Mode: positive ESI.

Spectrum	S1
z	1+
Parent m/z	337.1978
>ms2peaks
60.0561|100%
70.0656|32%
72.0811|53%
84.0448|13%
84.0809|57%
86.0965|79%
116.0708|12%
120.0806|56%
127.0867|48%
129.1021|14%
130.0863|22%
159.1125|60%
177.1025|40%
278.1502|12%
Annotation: Formula candidates: C15H33N2O2S2+ (score 0.08, explains 91%). Low-mass fragments fit 120.0806 C8H10N+, 116.0708 C5H10NO2+, 86.0965 C5H12N+, 84.0809 C5H10N+, 84.0448 C4H6NO+, 72.0811 C4H10N+, 70.0656 C4H8N+. It comes off at 0.7 min.

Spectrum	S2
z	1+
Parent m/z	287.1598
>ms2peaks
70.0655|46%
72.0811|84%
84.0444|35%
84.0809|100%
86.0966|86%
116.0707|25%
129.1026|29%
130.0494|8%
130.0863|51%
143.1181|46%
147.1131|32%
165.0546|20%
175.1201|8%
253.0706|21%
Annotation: Likely formula C13H22N2O5 ([M+H]+, ion C13H23N2O5+). It comes off at 0.8 min.
Assigned peaks: m/z 147.1131 C6H15N2O2+; m/z 143.1181 C7H15N2O+; m/z 130.0863 C6H12NO2+; m/z 130.0494 C5H8NO3+; m/z 129.1026 C6H13N2O+; m/z 116.0707 C5H10NO2+; m/z 86.0966 C5H12N+; m/z 84.0809 C5H10N+; m/z 84.0444 C4H6NO+; m/z 72.0811 C4H10N+; m/z 70.0655 C4H8N+

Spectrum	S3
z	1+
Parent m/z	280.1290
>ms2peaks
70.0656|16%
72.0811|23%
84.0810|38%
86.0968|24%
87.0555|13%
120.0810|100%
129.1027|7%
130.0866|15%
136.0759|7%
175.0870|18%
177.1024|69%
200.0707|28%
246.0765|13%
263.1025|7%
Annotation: [M+H]+ of C13H17N3O4; a weak lead is asparaginyl-phenylalanine, NC(=O)CC(N)C(=O)NC(Cc1ccccc1)C(=O)O or something close to it. Class: Carboxylic acids and derivatives. It comes off at 0.8 min.
Assigned peaks: m/z 263.1025 C13H15N2O4+ (NH3 lost); m/z 200.0707 C12H10NO2+ (CH8N2O2 lost); m/z 177.1024 C10H13N2O+; m/z 175.0870 C10H11N2O+; m/z 136.0759 C8H10NO+; m/z 130.0866 C6H12NO2+; m/z 129.1027 C6H13N2O+; m/z 120.0810 C8H10N+; m/z 87.0555 C3H7N2O+; m/z 86.0968 C5H12N+; m/z 84.0810 C5H10N+; m/z 72.0811 C4H10N+; m/z 70.0656 C4H8N+
Candidates for C13H17N3O4 [M+H]+, with the chance of each: asparaginyl-phenylalanine, NC(=O)CC(N)C(=O)NC(Cc1ccccc1)C(=O)O 0.68; something else 0.32

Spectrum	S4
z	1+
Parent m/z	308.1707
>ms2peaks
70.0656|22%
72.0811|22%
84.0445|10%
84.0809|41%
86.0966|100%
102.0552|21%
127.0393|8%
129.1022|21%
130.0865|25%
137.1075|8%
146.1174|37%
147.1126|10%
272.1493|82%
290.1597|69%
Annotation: Tentative composition C13H26NO7+. It comes off at 0.8 min.
Assigned peaks: m/z 290.1597 C13H24NO6+ (H2O lost); m/z 272.1493 C13H22NO5+ (2 H2O lost); m/z 146.1174 C7H16NO2+; m/z 130.0865 C6H12NO2+; m/z 127.0393 C6H7O3+; m/z 102.0552 C4H8NO2+; m/z 86.0966 C5H12N+; m/z 84.0809 C5H10N+; m/z 84.0445 C4H6NO+; m/z 72.0811 C4H10N+; m/z 70.0656 C4H8N+

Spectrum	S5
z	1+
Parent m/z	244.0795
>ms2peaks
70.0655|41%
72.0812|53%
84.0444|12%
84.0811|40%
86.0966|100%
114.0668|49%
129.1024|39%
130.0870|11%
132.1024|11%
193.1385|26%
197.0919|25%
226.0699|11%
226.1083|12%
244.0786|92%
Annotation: Tentative composition C8H15NNaO6+. The call may need more than this one scan. It comes off at 0.8 min.
Assigned peaks: m/z 244.0786 C8H15NNaO6+ precursor; m/z 226.0699 C8H13NNaO5+ (H2O lost); m/z 132.1024 C6H14NO2+; m/z 130.0870 C6H12NO2+; m/z 86.0966 C5H12N+; m/z 84.0811 C5H10N+; m/z 84.0444 C4H6NO+; m/z 72.0812 C4H10N+; m/z 70.0655 C4H8N+
Candidates for C8H15NO6 [M+Na]+, with the chance of each: CN(C=O)C1C(O)OC(CO)C(O)C1O 0.11; N-acetylglucosamine, CC(=O)NC1C(O)OC(CO)C(O)C1O 0.04; something else 0.85

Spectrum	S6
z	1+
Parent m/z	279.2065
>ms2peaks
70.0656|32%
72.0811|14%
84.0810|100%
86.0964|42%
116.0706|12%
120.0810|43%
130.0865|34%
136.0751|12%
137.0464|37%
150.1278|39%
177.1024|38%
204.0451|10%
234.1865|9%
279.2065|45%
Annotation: Tentative composition C16H27N2O2+. It comes off at 0.9 min.
Assigned peaks: m/z 279.2065 C16H27N2O2+ precursor; m/z 234.1865 C15H24NO+ (CH3NO lost); m/z 177.1024 C10H13N2O+; m/z 150.1278 C10H16N+; m/z 137.0464 C7H7NO2+•; m/z 136.0751 C8H10NO+; m/z 130.0865 C6H12NO2+; m/z 120.0810 C8H10N+; m/z 116.0706 C5H10NO2+; m/z 86.0964 C5H12N+; m/z 84.0810 C5H10N+; m/z 72.0811 C4H10N+; m/z 70.0656 C4H8N+

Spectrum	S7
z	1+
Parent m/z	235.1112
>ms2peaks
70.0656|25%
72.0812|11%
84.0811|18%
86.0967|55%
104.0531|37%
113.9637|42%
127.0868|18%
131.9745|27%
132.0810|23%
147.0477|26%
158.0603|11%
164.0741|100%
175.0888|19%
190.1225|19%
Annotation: Likely formula C9H18N2O3S ([M+H]+, ion C9H19N2O3S+). Class: Carboxylic acids and derivatives. It comes off at 0.9 min.
Assigned peaks: m/z 164.0741 C6H14NO2S+ (C3H5NO lost); m/z 147.0477 C6H11O2S+ (C3H8N2O lost); m/z 132.0810 C9H10N+; m/z 127.0868 C6H11N2O+; m/z 113.9637 C3NO2S+; m/z 104.0531 C4H10NS+; m/z 86.0967 C5H12N+; m/z 84.0811 C5H10N+; m/z 72.0812 C4H10N+; m/z 70.0656 C4H8N+

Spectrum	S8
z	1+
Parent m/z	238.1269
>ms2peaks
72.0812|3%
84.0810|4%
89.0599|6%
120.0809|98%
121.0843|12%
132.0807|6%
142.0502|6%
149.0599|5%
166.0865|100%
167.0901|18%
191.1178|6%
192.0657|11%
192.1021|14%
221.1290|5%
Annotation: Likely formula C12H16N2O3 ([M+H]+, ion C12H17N2O3+). Class: Carboxylic acids and derivatives. The selected precursor is its M+1 isotope peak. It comes off at 0.9 min.

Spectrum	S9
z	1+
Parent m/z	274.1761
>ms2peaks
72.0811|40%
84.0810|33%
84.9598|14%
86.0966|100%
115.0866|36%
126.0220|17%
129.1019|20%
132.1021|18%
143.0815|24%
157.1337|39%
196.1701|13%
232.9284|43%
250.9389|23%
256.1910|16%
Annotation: Likely formula C12H23N3O4 ([M+H]+, ion C12H24N3O4+). A better scan would help confirm this. It comes off at 1.0 min.
Assigned peaks: m/z 157.1337 C8H17N2O+; m/z 143.0815 C6H11N2O2+; m/z 132.1021 C6H14NO2+; m/z 129.1019 C6H13N2O+; m/z 115.0866 C5H11N2O+; m/z 86.0966 C5H12N+; m/z 84.0810 C5H10N+; m/z 72.0811 C4H10N+

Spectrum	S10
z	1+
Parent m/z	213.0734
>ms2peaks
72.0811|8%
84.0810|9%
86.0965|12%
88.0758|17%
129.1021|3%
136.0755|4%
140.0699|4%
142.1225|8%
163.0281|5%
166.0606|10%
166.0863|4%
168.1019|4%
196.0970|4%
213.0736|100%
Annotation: No annotation. It comes off at 1.1 min.

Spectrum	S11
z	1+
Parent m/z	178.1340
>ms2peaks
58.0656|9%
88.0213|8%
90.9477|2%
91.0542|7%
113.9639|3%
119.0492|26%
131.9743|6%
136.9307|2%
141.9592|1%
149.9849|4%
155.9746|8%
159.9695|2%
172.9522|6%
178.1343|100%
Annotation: Tentative composition C10H16N3+. Possibly formed in the source. It comes off at 1.1 min.

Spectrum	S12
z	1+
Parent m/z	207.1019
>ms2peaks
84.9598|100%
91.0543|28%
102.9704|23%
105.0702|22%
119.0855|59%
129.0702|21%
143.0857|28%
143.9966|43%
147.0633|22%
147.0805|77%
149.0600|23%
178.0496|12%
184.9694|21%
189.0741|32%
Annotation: Tentative composition C12H15O3+. It comes off at 1.1 min.
Assigned peaks: m/z 149.0600 C9H9O2+ (C3H6O lost); m/z 147.0805 C10H11O+ (C2H4O2 lost); m/z 143.0857 C11H11+ (CH2O2 + H2O lost); m/z 129.0702 C10H9+ (C2H6O3 lost); m/z 119.0855 C9H11+ (C3H4O3 lost); m/z 105.0702 C8H9+; m/z 91.0543 C7H7+
Candidates for C12H14O3 [M+H]+, with the chance of each: CC(=O)C=CC=CC=CC1CCC(=O)O1 (in silico) 0.08; 1,3a,4,6,7,8a,9,9a-octahydroazuleno[6,7-b]furan-2,8-dione, O=C1CC2CC3C(=O)CCC3=CCC2O1 0.07; 3a,4,5,6,9,10-hexahydro-1H-benzo[d][1]benzofuran-2,8-dione, O=C1C=C2CCCC3OC(=O)CC23CC1 0.03; something else 0.82

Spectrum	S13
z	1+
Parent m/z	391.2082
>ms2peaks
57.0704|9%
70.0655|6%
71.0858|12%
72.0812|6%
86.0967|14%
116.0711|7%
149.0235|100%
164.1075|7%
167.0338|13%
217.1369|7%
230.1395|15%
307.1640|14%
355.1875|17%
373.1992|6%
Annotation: Losses from the precursor: 2 H2O to 355.1875. Low-mass fragments fit 164.1075 C10H14NO+, 116.0711 C5H10NO2+, 86.0967 C5H12N+, 72.0812 C4H10N+, 71.0858 C5H11+, 70.0655 C4H8N+, 57.0704 C4H9+. It comes off at 1.2 min.

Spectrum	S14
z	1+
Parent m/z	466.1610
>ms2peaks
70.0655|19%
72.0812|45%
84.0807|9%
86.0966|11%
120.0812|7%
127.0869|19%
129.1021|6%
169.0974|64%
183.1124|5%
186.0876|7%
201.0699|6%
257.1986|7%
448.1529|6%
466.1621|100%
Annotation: Formula candidates: C24H24N3O7+ (score 0.66, explains 80%); C19H29N3NaO7S+ (score 0.16, explains 89%). Top candidate: [M+H]+ of C24H23N3O7. Under C24H24N3O7+: fragments: 448.1529 C24H22N3O6+, 201.0699 C16H9+, 186.0876 C7H12N3O3+, 183.1124 C9H15N2O2+, 169.0974 C8H13N2O2+, 129.1021 C6H13N2O+, 127.0869 C6H11N2O+, 120.0812 C8H10N+, 86.0966 C5H12N+, 84.0807 C5H10N+, 72.0812 C4H10N+, 70.0655 C4H8N+. It comes off at 1.2 min.

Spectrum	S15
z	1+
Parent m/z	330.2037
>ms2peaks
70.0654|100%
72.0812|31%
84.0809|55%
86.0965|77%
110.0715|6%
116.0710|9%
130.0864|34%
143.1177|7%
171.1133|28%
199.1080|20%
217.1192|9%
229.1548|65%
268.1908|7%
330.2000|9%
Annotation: Likely formula C15H27N3O5 ([M+H]+, ion C15H28N3O5+). It comes off at 1.3 min.
Assigned peaks: m/z 330.2000 C15H28N3O5+ precursor; m/z 229.1548 C11H21N2O3+; m/z 217.1192 C9H17N2O4+; m/z 199.1080 C9H15N2O3+; m/z 171.1133 C8H15N2O2+; m/z 143.1177 C7H15N2O+; m/z 130.0864 C6H12NO2+; m/z 116.0710 C5H10NO2+; m/z 110.0715 C5H8N3+; m/z 86.0965 C5H12N+; m/z 84.0809 C5H10N+; m/z 72.0812 C4H10N+; m/z 70.0654 C4H8N+

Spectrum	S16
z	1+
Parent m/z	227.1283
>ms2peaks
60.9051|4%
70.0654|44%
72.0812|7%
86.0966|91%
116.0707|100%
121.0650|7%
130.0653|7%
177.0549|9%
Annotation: Low-mass fragments fit 130.0653 C9H8N+, 86.0966 C5H12N+, 72.0812 C4H10N+, 70.0654 C4H8N+. It comes off at 1.4 min.

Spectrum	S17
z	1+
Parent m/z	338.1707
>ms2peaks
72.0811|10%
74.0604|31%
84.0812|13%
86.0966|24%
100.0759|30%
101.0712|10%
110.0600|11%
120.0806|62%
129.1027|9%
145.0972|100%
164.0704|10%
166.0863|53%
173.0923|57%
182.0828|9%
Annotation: [M+H]+ of C16H23N3O5; a weak lead is Thr-Ala-Phe, CC(NC(=O)C(N)C(C)O)C(=O)NC(Cc1ccccc1)C(=O)O or something close to it. It comes off at 1.5 min.
Assigned peaks: m/z 173.0923 C7H13N2O3+; m/z 166.0863 C9H12NO2+; m/z 164.0704 C9H10NO2+; m/z 145.0972 C6H13N2O2+; m/z 129.1027 C6H13N2O+; m/z 120.0806 C8H10N+; m/z 110.0600 C6H8NO+; m/z 101.0712 C4H9N2O+; m/z 100.0759 C5H10NO+; m/z 86.0966 C5H12N+; m/z 84.0812 C5H10N+; m/z 74.0604 C3H8NO+; m/z 72.0811 C4H10N+
Candidates for C16H23N3O5 [M+H]+, with the chance of each: Thr-Ala-Phe, CC(NC(=O)C(N)C(C)O)C(=O)NC(Cc1ccccc1)C(=O)O 0.27; Ala-Thr-Phe, CC(N)C(=O)NC(C(=O)NC(Cc1ccccc1)C(=O)O)C(C)O 0.05; something else 0.68

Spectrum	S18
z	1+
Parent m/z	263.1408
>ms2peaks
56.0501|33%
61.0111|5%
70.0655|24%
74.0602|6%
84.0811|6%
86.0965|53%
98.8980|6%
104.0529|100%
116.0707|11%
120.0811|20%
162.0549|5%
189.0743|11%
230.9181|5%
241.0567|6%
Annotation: Tentative composition C11H23N2O3S+. A better scan would help confirm this. It comes off at 1.6 min.
Assigned peaks: m/z 120.0811 C8H10N+; m/z 116.0707 C5H10NO2+; m/z 104.0529 C4H10NS+; m/z 86.0965 C5H12N+; m/z 84.0811 C5H10N+; m/z 74.0602 C3H8NO+; m/z 70.0655 C4H8N+; m/z 61.0111 C2H5S+; m/z 56.0501 C3H6N+
Candidates for C11H22N2O3S [M+H]+, with the chance of each: methionylisoleucine, CCC(C)C(NC(=O)C(N)CCSC)C(=O)O 0.27; Met-Leu, CSCCC(N)C(=O)NC(CC(C)C)C(=O)O 0.11; something else 0.62

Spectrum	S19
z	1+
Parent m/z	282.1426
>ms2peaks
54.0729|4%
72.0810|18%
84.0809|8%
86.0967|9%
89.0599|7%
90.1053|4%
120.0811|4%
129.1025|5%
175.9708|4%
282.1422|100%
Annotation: Low-mass fragments fit 129.1025 C6H13N2O+, 89.0599 C4H9O2+, 86.0967 C5H12N+, 84.0809 C5H10N+, 72.0810 C4H10N+. It comes off at 1.6 min.

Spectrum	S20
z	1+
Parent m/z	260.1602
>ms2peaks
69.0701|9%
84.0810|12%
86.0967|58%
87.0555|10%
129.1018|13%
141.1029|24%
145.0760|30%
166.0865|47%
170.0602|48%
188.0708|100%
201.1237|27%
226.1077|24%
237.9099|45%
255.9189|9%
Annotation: Tentative composition C11H22N3O4+. It comes off at 1.6 min.
Assigned peaks: m/z 201.1237 C9H17N2O3+ (C2H5NO lost); m/z 166.0865 C9H12NO2+ (C2H10N2O2 lost); m/z 145.0760 C9H9N2+; m/z 141.1029 C7H13N2O+; m/z 129.1018 C6H13N2O+; m/z 87.0555 C3H7N2O+; m/z 86.0967 C5H12N+; m/z 84.0810 C5H10N+; m/z 69.0701 C5H9+

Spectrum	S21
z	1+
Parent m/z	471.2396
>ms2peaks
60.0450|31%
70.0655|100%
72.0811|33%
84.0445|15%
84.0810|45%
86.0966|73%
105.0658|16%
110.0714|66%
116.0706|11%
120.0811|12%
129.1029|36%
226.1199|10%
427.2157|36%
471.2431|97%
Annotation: Tentative composition C19H36N4NaO8+. This ion alone may not settle the call. It comes off at 2.1 min.
Assigned peaks: m/z 471.2431 C19H36N4NaO8+ precursor; m/z 427.2157 C17H32N4NaO7+ (C2H4O lost); m/z 129.1029 C6H13N2O+; m/z 120.0811 C8H10N+; m/z 116.0706 C5H10NO2+; m/z 110.0714 C5H8N3+; m/z 105.0658 C3H9N2O2+; m/z 86.0966 C5H12N+; m/z 84.0810 C5H10N+; m/z 84.0445 C4H6NO+; m/z 72.0811 C4H10N+; m/z 70.0655 C4H8N+; m/z 60.0450 C2H6NO+

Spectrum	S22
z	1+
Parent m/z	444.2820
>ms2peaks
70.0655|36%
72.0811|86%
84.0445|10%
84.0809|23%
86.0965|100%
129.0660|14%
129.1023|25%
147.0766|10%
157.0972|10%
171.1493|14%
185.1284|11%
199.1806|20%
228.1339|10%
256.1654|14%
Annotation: Tentative composition C20H38N5O6+. It comes off at 2.2 min.
Assigned peaks: m/z 256.1654 C12H22N3O3+; m/z 228.1339 C10H18N3O3+; m/z 199.1806 C11H23N2O+; m/z 185.1284 C9H17N2O2+; m/z 171.1493 C9H19N2O+; m/z 157.0972 C7H13N2O2+; m/z 147.0766 C5H11N2O3+; m/z 129.1023 C6H13N2O+; m/z 129.0660 C5H9N2O2+; m/z 86.0965 C5H12N+; m/z 84.0809 C5H10N+; m/z 84.0445 C4H6NO+; m/z 72.0811 C4H10N+; m/z 70.0655 C4H8N+

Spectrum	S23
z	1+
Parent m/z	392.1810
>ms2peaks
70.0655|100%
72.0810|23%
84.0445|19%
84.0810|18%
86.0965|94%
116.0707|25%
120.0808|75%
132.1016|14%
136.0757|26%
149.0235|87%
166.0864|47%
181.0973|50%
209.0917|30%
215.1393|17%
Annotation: [M+H]+ of C19H25N3O6; a weak lead is Glu-Phe-Pro, NC(CCC(=O)O)C(=O)NC(Cc1ccccc1)C(=O)N1CCCC1C(=O)O or something close to it. It comes off at 2.3 min.
Assigned peaks: m/z 215.1393 C10H19N2O3+; m/z 209.0917 C10H13N2O3+; m/z 181.0973 C9H13N2O2+; m/z 166.0864 C9H12NO2+; m/z 149.0235 C8H5O3+; m/z 136.0757 C8H10NO+; m/z 132.1016 C6H14NO2+; m/z 120.0808 C8H10N+; m/z 116.0707 C5H10NO2+; m/z 86.0965 C5H12N+; m/z 84.0810 C5H10N+; m/z 84.0445 C4H6NO+; m/z 72.0810 C4H10N+; m/z 70.0655 C4H8N+
Candidates for C19H25N3O6 [M+H]+, with the chance of each: Glu-Phe-Pro, NC(CCC(=O)O)C(=O)NC(Cc1ccccc1)C(=O)N1CCCC1C(=O)O 0.64; something else 0.36

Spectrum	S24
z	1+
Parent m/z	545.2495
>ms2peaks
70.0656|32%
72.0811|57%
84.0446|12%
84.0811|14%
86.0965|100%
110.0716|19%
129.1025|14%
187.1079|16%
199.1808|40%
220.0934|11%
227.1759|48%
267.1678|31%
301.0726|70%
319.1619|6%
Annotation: Formula candidates: C28H37N2O9+ (score 0.12, explains 93%). Low-mass fragments fit 129.1025 C6H13N2O+, 86.0965 C5H12N+, 84.0811 C5H10N+, 84.0446 C4H6NO+, 72.0811 C4H10N+, 70.0656 C4H8N+. It comes off at 2.3 min.

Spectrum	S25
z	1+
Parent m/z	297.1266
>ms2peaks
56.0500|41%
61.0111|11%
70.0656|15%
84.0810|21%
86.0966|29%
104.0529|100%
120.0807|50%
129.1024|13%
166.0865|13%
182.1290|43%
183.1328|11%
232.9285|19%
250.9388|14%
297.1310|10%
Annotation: [M+H]+ of C14H20N2O3S; probably H-Met-Phe-OH, CSCCC(N)C(=O)NC(Cc1ccccc1)C(=O)O or a near isomer. Class: Carboxylic acids and derivatives. It comes off at 2.4 min.
Assigned peaks: m/z 166.0865 C9H12NO2+; m/z 129.1024 C6H13N2O+; m/z 120.0807 C8H10N+; m/z 104.0529 C4H10NS+; m/z 86.0966 C5H12N+; m/z 84.0810 C5H10N+; m/z 70.0656 C4H8N+; m/z 61.0111 C2H5S+; m/z 56.0500 C3H6N+
Candidates for C14H20N2O3S [M+H]+, with the chance of each: H-Met-Phe-OH, CSCCC(N)C(=O)NC(Cc1ccccc1)C(=O)O 0.90; something else 0.10

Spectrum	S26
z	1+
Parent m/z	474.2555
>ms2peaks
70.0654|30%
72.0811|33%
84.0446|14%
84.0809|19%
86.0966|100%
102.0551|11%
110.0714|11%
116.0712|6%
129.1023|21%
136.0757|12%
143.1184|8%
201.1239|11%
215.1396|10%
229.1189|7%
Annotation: Tentative composition C20H36N5O8+. It comes off at 2.4 min.
Assigned peaks: m/z 229.1189 C10H17N2O4+; m/z 215.1396 C10H19N2O3+; m/z 201.1239 C9H17N2O3+; m/z 143.1184 C7H15N2O+; m/z 136.0757 C8H10NO+; m/z 129.1023 C6H13N2O+; m/z 116.0712 C5H10NO2+; m/z 110.0714 C5H8N3+; m/z 102.0551 C4H8NO2+; m/z 86.0966 C5H12N+; m/z 84.0809 C5H10N+; m/z 84.0446 C4H6NO+; m/z 72.0811 C4H10N+; m/z 70.0654 C4H8N+

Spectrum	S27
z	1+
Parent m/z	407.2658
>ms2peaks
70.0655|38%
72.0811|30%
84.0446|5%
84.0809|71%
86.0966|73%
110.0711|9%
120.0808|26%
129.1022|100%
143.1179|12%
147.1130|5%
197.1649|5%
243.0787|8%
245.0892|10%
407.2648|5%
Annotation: Likely formula C21H34N4O4 ([M+H]+, ion C21H35N4O4+). It comes off at 2.5 min.
Assigned peaks: m/z 407.2648 C21H35N4O4+ precursor; m/z 197.1649 C11H21N2O+; m/z 147.1130 C6H15N2O2+; m/z 143.1179 C7H15N2O+; m/z 129.1022 C6H13N2O+; m/z 120.0808 C8H10N+; m/z 110.0711 C5H8N3+; m/z 86.0966 C5H12N+; m/z 84.0809 C5H10N+; m/z 84.0446 C4H6NO+; m/z 72.0811 C4H10N+; m/z 70.0655 C4H8N+
Candidates for C21H34N4O4 [M+H]+, with the chance of each: Lys-Leu-Phe, CC(C)CC(NC(=O)C(N)CCCCN)C(=O)NC(Cc1ccccc1)C(=O)O 0.17; Lys-Ile-Phe, CCC(C)C(NC(=O)C(N)CCCCN)C(=O)NC(Cc1ccccc1)C(=O)O 0.12; Leu-Lys-Phe, CC(C)CC(N)C(=O)NC(CCCCN)C(=O)NC(Cc1ccccc1)C(=O)O 0.05; something else 0.66

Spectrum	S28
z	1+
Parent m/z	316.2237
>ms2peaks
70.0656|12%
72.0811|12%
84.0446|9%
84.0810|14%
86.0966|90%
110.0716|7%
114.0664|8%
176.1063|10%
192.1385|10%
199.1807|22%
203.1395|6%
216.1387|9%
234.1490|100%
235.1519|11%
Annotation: Tentative composition C15H30N3O4+. A better scan would help confirm this. It comes off at 2.5 min.
Assigned peaks: m/z 234.1490 C14H20NO2+ (CH10N2O2 lost); m/z 216.1387 C14H18NO+; m/z 203.1395 C9H19N2O3+; m/z 199.1807 C11H23N2O+; m/z 192.1385 C12H18NO+; m/z 114.0664 C4H8N3O+; m/z 110.0716 C5H8N3+; m/z 86.0966 C5H12N+; m/z 84.0810 C5H10N+; m/z 84.0446 C4H6NO+; m/z 72.0811 C4H10N+; m/z 70.0656 C4H8N+

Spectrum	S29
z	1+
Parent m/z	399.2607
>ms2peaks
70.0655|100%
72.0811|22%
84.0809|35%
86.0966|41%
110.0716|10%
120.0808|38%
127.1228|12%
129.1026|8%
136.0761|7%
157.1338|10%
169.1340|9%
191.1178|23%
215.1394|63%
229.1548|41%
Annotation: [M+H]+ of C19H34N4O5; a weak lead is CCC(C)C(NC(=O)C1CCCN1C(=O)C(NC(=O)C(C)N)C(C)C)C(=O)O or something close to it. It comes off at 2.5 min.
Assigned peaks: m/z 229.1548 C11H21N2O3+; m/z 215.1394 C10H19N2O3+; m/z 191.1178 C11H15N2O+; m/z 169.1340 C9H17N2O+; m/z 157.1338 C8H17N2O+; m/z 136.0761 C8H10NO+; m/z 129.1026 C6H13N2O+; m/z 127.1228 C7H15N2+; m/z 120.0808 C8H10N+; m/z 110.0716 C5H8N3+; m/z 86.0966 C5H12N+; m/z 84.0809 C5H10N+; m/z 72.0811 C4H10N+; m/z 70.0655 C4H8N+
Candidates for C19H34N4O5 [M+H]+, with the chance of each: CCC(C)C(NC(=O)C1CCCN1C(=O)C(NC(=O)C(C)N)C(C)C)C(=O)O 0.12; CCC(C)C(NC(=O)C1CCCN1C(=O)C(C)NC(=O)C(N)C(C)C)C(=O)O (in silico) 0.04; something else 0.84
